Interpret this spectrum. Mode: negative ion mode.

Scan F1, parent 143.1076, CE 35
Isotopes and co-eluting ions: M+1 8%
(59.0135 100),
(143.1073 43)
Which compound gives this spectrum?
Ion C8H15O2-, likely [M-H]- of C8H16O2; structure open. A better scan would help confirm this. Confidence 0.75. Elutes at 271 s.
Fragment ions: m/z 143.1073 C8H15O2- (precursor); m/z 59.0135 C2H3O2- loss of C6H12
Chance of each structure for C8H16O2 [M-H]-: 0.22 Hexyl acetate, CCCCCCOC(C)=O; 0.78 other

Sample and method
Sample origin: Vibrio cholerae
Instrument: Thermo Fusion Orbitrap
Strain: N16961 background
Method: hilic neg
Material: bacterial cells
Sample: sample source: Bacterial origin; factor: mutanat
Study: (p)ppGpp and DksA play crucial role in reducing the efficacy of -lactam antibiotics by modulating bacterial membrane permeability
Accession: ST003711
